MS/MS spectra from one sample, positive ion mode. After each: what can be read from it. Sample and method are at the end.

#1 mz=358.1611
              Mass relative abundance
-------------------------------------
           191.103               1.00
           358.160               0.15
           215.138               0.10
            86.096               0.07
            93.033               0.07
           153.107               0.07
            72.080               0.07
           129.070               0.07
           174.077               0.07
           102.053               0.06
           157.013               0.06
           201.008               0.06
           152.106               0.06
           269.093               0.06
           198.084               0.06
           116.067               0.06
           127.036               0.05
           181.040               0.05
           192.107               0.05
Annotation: By mass alone: 102.053 C4H8NO2+, 86.096 C5H12N+, 72.080 C4H10N+. Formula: undetermined. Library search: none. tR 2.2 min.

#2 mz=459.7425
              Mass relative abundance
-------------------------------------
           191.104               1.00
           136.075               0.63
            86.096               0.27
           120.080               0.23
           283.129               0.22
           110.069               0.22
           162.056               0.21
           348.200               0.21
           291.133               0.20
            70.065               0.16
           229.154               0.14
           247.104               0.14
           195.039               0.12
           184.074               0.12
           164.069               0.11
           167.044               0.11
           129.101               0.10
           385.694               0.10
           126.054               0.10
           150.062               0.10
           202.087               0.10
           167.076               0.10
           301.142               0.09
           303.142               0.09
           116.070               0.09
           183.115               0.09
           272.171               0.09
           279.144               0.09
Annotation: By mass alone: 116.070 C5H10NO2+, 86.096 C5H12N+, 70.065 C4H8N+. Possible markers: 70.065 (proline immonium). Formula: undetermined. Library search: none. tR 2.9 min.

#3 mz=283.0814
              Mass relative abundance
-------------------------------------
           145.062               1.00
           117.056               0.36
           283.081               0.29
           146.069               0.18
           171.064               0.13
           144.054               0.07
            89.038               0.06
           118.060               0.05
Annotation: Formula candidates: C14H11N4O3+ 0.71. Top candidate: [M+H]+ of C14H10N4O3. Under C14H11N4O3+: main product ions: 171.064 C9H7N4+, 146.069 C8H8N3+, 144.054 C8H6N3+, 89.038 C7H5+. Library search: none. tR 3.0 min.

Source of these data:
Organism or sample type: Homo sapiens
Mass spectrometer: maXis
Preparation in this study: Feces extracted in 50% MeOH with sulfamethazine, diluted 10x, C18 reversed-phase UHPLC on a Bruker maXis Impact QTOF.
Extract: 50% methanol
Treatment: no buffer
Method: C18 RP-UHPLC, Bruker maXis Impact
Material: feces
Clinical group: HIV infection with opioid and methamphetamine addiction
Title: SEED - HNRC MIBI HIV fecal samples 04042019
